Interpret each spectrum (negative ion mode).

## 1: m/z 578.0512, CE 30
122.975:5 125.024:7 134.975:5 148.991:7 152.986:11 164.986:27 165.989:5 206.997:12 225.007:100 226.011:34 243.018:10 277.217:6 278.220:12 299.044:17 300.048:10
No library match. No formula scored well. The spectrum may be mixed. Retention 408 s.

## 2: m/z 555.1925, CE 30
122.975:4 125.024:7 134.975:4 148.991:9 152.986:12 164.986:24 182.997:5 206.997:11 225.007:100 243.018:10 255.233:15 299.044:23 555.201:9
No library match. Ranked ion formulas (unconfirmed): C26H35O11S- (100% of fragment height). The spectrum may be mixed. Retention 442 s.

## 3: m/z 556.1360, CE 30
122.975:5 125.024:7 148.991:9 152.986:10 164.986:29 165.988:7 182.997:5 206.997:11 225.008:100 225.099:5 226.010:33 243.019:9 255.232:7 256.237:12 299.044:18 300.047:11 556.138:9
Likely multiply charged ion. Another ion of the same compound would help confirm this. Confidence 0.90. The spectrum may be mixed. Retention 447 s.

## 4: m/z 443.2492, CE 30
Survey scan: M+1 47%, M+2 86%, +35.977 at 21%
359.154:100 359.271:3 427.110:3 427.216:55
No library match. Ranked ion formulas (unconfirmed): C24H35N4O2S- (92% of fragment height). Retention 484 s.

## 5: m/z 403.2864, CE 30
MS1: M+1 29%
117.035:100[C8H5O-] 124.028:4 403.286:33[C25H39O4- (precursor)]
Ion formula probably C25H39O4-. A better scan would help confirm this. Confidence 0.87. Retention 490 s.
Possible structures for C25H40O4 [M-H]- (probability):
  hexadecyl 3-(3,4-dihydroxyphenyl)prop-2-enoate, CCCCCCCCCCCCCCCCOC(=O)C=Cc1ccc(O)c(O)c1 (0.28)
  hexadecyl 3-(3,5-dihydroxyphenyl)prop-2-enoate, CCCCCCCCCCCCCCCCOC(=O)C=Cc1cc(O)cc(O)c1 (0.06)
  bis(2-ethylhexyl) 2-phenylpropanedioate, CCCCC(CC)COC(=O)C(C(=O)OCC(CC)CCCC)c1ccccc1 (0.05)
  other (0.61)

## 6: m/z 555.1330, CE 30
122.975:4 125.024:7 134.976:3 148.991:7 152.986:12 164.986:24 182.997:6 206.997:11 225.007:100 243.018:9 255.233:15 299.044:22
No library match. Ranked ion formulas (unconfirmed): C28H27O10S- (91% of fragment height). The spectrum may be mixed. Retention 449 s.

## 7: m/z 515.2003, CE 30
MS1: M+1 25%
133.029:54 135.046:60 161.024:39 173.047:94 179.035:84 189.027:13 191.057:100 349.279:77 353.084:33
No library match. Ranked ion formulas (unconfirmed): C21H31N4O11- (87% of fragment height). Retention 426 s.

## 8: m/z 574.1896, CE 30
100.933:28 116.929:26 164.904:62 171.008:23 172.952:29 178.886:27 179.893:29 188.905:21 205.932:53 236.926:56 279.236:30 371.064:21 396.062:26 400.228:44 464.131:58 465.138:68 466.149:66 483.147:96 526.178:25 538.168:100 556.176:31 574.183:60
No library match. No formula scored well. Neutral losses: H2O to 556.176, 2 H2O to 538.168. The spectrum may be mixed. Retention 411 s.

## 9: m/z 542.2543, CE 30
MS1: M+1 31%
152.996:100[C3H6O5P-] 262.012:27[C8H9NO7P-] 280.021:31
Tentatively the lipid LPS 20:5 (C26H42NO9P, [M-H]-). Confidence 0.67. Retention 424 s.

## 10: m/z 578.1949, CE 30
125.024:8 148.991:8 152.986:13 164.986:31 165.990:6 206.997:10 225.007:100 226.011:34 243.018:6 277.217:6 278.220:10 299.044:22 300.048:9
Likely multiply charged ion. Another ion of the same compound would help confirm this. Confidence 0.90. The spectrum may be mixed. Retention 409 s.

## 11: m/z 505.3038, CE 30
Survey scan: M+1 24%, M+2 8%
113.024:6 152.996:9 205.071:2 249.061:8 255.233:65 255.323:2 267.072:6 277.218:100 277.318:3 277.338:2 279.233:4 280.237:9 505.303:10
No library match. Ranked ion formulas (unconfirmed): C26H41N4O6- (79% of fragment height). Small ions: 113.024 C5H5O3-. Retention 415 s.

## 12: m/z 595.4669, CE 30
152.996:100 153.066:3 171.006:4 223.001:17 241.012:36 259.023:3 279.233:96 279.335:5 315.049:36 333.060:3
Likely multiply charged ion. Another ion of the same compound would help confirm this. Confidence 0.90. The spectrum may be mixed. Retention 432 s.

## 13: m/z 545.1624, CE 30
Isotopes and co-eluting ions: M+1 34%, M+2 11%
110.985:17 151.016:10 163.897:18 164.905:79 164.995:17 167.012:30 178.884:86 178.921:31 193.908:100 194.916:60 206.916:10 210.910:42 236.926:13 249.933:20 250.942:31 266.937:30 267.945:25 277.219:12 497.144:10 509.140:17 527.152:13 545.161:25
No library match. No formula scored well. Neutral losses: H2O to 527.152, 2 H2O to 509.140. Retention 447 s.

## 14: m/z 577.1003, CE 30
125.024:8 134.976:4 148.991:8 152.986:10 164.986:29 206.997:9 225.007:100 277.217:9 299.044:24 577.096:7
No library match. Ranked ion formulas (unconfirmed): C26H25O13S- (92% of fragment height). The spectrum may be mixed. Retention 416 s.

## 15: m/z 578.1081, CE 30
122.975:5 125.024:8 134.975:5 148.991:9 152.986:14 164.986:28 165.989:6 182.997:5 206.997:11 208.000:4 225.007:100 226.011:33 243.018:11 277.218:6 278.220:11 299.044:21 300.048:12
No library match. Ranked ion formulas (unconfirmed): C24H24N3O12S- (91% of fragment height). The spectrum may be mixed. Retention 404 s.

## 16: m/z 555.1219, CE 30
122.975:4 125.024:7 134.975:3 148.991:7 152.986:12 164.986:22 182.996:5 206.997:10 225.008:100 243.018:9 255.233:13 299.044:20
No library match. Ranked ion formulas (unconfirmed): C21H31O13S2- (100% of fragment height). The spectrum may be mixed. Retention 447 s.

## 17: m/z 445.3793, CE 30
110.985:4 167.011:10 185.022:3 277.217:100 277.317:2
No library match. Ranked ion formulas (unconfirmed): C28H49N2O2- (53% of fragment height). The spectrum may be mixed. Retention 455 s.

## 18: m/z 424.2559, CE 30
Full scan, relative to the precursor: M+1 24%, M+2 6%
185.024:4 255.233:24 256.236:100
Ion formula probably C20H40O7P-. The selected precursor is its M+1 isotope peak. Retention 493 s.

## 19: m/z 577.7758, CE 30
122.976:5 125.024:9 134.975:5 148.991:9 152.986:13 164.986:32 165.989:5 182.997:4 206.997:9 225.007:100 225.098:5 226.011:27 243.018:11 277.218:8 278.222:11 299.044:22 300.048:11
Likely multiply charged ion. Another ion of the same compound would help confirm this. Confidence 0.90. The spectrum may be mixed. Retention 407 s.

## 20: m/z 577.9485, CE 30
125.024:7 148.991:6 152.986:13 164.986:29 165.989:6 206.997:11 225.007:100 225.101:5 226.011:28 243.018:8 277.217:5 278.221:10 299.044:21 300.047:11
Likely multiply charged ion. Another ion of the same compound would help confirm this. Confidence 0.90. The spectrum may be mixed. Retention 409 s.

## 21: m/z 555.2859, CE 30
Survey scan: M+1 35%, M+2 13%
122.975:1 125.024:1[C6H5O3-] 134.975:1 148.991:1[C4H5O4S-] 152.986:2[C3H5O5S-] 164.986:4[C4H5O5S-] 182.997:1[C4H7O6S-] 206.997:2[C6H7O6S-] 225.007:16[C6H9O7S-] 243.018:2[C6H11O8S-] 255.233:2[C16H31O2-] 299.044:4[C9H15O9S-] 555.286:100[C25H47O11S- (precursor)]
[M-H]- of C25H48O11S; a weak lead is CCCCCCCCCCCCCCCC(=O)OC(CO)COC1OC(CS(=O)(=O)O)C(O)C(O)C1O or something close to it. Likely class: Glycerolipids. Confidence 0.51. Retention 449 s.

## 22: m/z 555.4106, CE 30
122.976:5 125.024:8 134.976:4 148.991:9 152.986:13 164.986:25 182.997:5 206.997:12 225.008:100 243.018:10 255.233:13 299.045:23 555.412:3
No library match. Ranked ion formulas (unconfirmed): C26H60N4O4PS- (100% of fragment height). The spectrum may be mixed. Retention 443 s.

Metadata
Species: Ipomoea batatas
Instrument: Shimadzu LCMS-9030
This injection: extract: 80% methanol; method: reversed-phase C18, negative mode, Shimadzu LCMS-9030 qTOF; strain: Jane; material: leaves; chromatography: Reversed phase; Shim pack Velox C18 (100 x 2.1 mm, 2.7 um); sample source: leaves Biological Replication
Data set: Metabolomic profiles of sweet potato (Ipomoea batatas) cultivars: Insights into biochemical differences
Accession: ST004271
